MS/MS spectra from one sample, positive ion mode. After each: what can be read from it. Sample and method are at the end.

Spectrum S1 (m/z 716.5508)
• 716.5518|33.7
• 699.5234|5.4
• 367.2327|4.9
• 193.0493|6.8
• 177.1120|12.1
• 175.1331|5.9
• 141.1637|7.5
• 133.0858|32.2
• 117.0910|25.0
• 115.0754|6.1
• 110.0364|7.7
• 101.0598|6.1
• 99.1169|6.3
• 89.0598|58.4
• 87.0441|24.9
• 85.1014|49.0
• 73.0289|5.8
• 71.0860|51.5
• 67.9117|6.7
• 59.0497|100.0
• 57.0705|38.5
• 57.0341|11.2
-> Ion C36H78NO12+, likely [M+NH4]+ of C36H74O12; structure open. Likely class: Organooxygen compounds. Confidence 0.82. tR 14.8 min. Energy setting: 30.
Peak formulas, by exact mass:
716.5518: C36H78NO12+ (precursor)
699.5234: C36H75O12+ (loss of NH3)
367.2327: C17H35O8+
193.0493: C10H9O4+
177.1120: C8H17O4+
175.1331: C9H19O3+
141.1637: C10H21+
117.0910: C6H13O2+
115.0754: C6H11O2+
101.0598: C5H9O2+
99.1169: C7H15+
89.0598: C4H9O2+
87.0441: C4H7O2+
85.1014: C6H13+
73.0289: C3H5O2+
71.0860: C5H11+
59.0497: C3H7O+
57.0705: C4H9+
57.0341: C3H5O+
Possible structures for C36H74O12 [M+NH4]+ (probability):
CCCCCCCCCCOCC(C)OCC(C)OCC(C)OCC(C)OCCOCCOCCOCCOCCOCCOCCO (in silico) (0.16)
other (0.84)

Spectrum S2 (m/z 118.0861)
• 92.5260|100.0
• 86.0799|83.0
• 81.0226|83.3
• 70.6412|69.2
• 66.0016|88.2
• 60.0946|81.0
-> Composition C5H12NO2+; not identified further. Some main peaks are unassigned, so the spectrum may be mixed. tR 14.8 min. Energy setting: 30.

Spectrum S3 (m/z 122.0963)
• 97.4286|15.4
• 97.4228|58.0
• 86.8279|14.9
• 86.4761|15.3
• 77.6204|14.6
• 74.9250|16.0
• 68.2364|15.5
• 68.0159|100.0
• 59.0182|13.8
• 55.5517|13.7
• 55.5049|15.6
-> Best ion formula, uncertain: C8H12N+. Some main peaks are unassigned, so the spectrum may be mixed. tR 14.8 min. Energy setting: 30.

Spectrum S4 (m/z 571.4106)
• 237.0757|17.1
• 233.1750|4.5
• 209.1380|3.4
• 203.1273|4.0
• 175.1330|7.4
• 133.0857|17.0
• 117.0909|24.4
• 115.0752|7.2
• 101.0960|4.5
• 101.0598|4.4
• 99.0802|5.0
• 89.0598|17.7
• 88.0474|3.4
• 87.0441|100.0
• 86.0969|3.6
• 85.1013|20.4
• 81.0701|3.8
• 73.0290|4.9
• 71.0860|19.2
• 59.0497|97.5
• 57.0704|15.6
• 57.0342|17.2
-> Small ions: 117.0909 C6H13O2+, 115.0752 C6H11O2+, 89.0598 C4H9O2+, 87.0441 C4H7O2+, 85.1013 C6H13+, 71.0860 C5H11+, 59.0497 C3H7O+, 57.0704 C4H9+, 57.0342 C3H5O+. Commonly read as 89.0598 (polyethylene glycol unit), though other structures fit. The spectrum may be mixed. tR 14.8 min. Energy setting: 30.

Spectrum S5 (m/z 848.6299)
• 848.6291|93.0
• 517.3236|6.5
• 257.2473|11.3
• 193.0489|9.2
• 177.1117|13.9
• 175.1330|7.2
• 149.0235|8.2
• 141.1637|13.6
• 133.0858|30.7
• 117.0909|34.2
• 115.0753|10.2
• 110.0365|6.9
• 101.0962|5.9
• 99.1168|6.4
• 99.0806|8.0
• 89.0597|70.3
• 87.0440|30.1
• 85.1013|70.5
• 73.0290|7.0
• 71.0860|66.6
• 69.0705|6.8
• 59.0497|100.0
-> Best ion formula, uncertain: C42H90NO15+. Confidence 0.69. tR 14.8 min. Energy setting: 30.
Peak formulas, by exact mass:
848.6291: C42H90NO15+ (precursor)
517.3236: C23H49O12+
257.2473: C16H33O2+
193.0489: C10H9O4+
177.1117: C8H17O4+
175.1330: C9H19O3+
149.0235: C8H5O3+
141.1637: C10H21+
117.0909: C6H13O2+
115.0753: C6H11O2+
101.0962: C6H13O+
99.1168: C7H15+
99.0806: C6H11O+
89.0597: C4H9O2+
87.0440: C4H7O2+
85.1013: C6H13+
73.0290: C3H5O2+
71.0860: C5H11+
69.0705: C5H9+
59.0497: C3H7O+
Possible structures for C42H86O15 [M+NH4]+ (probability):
CCCCCCCCCCOCC(C)OCC(C)OCC(C)OCC(C)OCCOCCOCCOCCOCCOCCOCCOCCOCCOCCO (in silico) (0.21)
other (0.79)

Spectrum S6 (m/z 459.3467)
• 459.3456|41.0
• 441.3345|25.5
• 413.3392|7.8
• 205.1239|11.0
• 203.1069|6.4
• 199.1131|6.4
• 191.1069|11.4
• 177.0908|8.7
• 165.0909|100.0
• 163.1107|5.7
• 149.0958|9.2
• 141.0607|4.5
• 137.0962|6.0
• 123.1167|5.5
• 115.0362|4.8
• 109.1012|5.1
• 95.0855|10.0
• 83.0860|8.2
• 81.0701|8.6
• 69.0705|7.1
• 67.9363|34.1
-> Ion C29H47O4+, likely [M+H]+ of C29H46O4; structure open. Confidence 0.71. tR 14.9 min. Energy setting: 30.
Peak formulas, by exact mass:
459.3456: C29H47O4+ (precursor)
441.3345: C29H45O3+ (loss of H2O)
203.1069: C13H15O2+
191.1069: C12H15O2+
177.0908: C11H13O2+
165.0909: C10H13O2+
163.1107: C11H15O+
149.0958: C10H13O+
137.0962: C9H13O+
123.1167: C9H15+
109.1012: C8H13+
95.0855: C7H11+
83.0860: C6H11+
81.0701: C6H9+
69.0705: C5H9+
Possible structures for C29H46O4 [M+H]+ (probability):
CC(=CCCC(C)CCCC(C)CCCC1(C)CCc2c(C)c(O)c(C)c(C)c2O1)C(=O)O (in silico) (0.14)
Cc1c(C)c2c(c(C=O)c1O)CCC(C)(C(=O)CCC(C)CCCC(C)CCCC(C)C)O2 (0.10)
other (0.76)

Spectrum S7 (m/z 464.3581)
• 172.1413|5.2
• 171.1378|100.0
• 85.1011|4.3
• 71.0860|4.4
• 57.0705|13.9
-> [M+NH4]+ of C24H46O7, probably Tetraethylene glycol di(2-ethylhexanoate), CCCCC(CC)C(=O)OCCOCCOCCOCCOC(=O)C(CC)CCCC. Confidence 0.75. tR 14.8 min. Energy setting: 30.
Peak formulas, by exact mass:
171.1378: C10H19O2+
85.1011: C6H13+
71.0860: C5H11+
57.0705: C4H9+
Possible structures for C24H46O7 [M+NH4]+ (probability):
Tetraethylene glycol di(2-ethylhexanoate), CCCCC(CC)C(=O)OCCOCCOCCOCCOC(=O)C(CC)CCCC (0.75)
other (0.25)

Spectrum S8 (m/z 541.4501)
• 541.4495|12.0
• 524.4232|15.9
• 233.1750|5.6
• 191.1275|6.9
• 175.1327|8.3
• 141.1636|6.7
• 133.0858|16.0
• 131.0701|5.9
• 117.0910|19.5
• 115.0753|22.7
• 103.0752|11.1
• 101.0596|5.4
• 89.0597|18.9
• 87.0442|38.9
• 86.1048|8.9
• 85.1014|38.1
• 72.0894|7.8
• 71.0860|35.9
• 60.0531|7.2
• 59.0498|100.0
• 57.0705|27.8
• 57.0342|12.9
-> Ion C28H62NO8+, likely [M+NH4]+ of C28H58O8; structure open. Likely class: Organooxygen compounds. What was isolated is the M+1 isotope of that ion. Confidence 0.88. The spectrum may be mixed. tR 14.9 min. Energy setting: 30.

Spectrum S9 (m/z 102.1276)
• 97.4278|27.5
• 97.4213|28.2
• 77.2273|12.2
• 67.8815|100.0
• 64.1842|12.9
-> Best ion formula, uncertain: C6H16N+. This scan alone may not settle the call. Some main peaks are unassigned, so the spectrum may be mixed. tR 14.9 min. Energy setting: 30.

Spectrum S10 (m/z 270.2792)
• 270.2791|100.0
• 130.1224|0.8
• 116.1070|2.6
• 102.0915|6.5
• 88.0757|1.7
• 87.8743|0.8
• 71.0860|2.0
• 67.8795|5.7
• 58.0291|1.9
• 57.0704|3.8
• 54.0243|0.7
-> Tentatively N-Methyl hexadecanamide, CCCCCCCCCCCCCCCC(=O)NC or a related isomer (C17H35NO, [M+H]+). Likely class: Fatty Acyls. Confidence 0.67. tR 14.9 min. Energy setting: 30.
Peak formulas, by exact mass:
270.2791: C17H36NO+ (precursor)
130.1224: C7H16NO+ (loss of C10H20)
116.1070: C6H14NO+ (loss of C11H22)
102.0915: C5H12NO+ (loss of C12H24)
88.0757: C4H10NO+ (loss of C13H26)
71.0860: C5H11+ (loss of C12H25NO)
58.0291: C2H4NO+
57.0704: C4H9+
Possible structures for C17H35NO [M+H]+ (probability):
N-Methyl hexadecanamide, CCCCCCCCCCCCCCCC(=O)NC (0.67)
other (0.33)

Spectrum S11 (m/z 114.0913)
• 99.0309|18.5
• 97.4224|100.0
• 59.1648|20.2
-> Best ion formula, uncertain: C6H12NO+. This scan alone may not settle the call. Some main peaks are unassigned, so the spectrum may be mixed. tR 14.9 min. Energy setting: 30.

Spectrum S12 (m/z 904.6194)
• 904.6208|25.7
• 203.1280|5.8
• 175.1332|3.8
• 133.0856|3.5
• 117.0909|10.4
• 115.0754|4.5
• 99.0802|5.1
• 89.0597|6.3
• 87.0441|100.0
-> Small ions: 117.0909 C6H13O2+, 89.0597 C4H9O2+, 87.0441 C4H7O2+. tR 14.8 min. Energy setting: 30.

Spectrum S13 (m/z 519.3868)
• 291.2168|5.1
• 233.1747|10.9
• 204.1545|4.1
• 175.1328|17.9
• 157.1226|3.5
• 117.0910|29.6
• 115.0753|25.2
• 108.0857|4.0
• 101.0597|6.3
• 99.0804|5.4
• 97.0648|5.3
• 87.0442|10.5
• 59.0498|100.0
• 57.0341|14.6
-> Small ions: 117.0910 C6H13O2+, 115.0753 C6H11O2+, 101.0597 C5H9O2+, 99.0804 C6H11O+, 97.0648 C6H9O+, 87.0442 C4H7O2+, 59.0498 C3H7O+, 57.0341 C3H5O+. tR 14.9 min. Energy setting: 30.

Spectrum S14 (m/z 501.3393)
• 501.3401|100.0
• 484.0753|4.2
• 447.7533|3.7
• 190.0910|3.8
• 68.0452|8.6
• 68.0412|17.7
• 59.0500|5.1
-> Composition C25H50NaO8+; not identified further. Another ion of the same compound would help confirm this. tR 14.8 min. Energy setting: 30.

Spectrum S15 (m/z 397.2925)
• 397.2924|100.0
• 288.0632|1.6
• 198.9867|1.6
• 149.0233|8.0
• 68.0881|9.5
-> Composition C21H42NaO5+; not identified further. Another ion of the same compound would help confirm this. tR 14.8 min. Energy setting: 30.

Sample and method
Instrument: Thermo Scientific Q Exactive Plus
Repository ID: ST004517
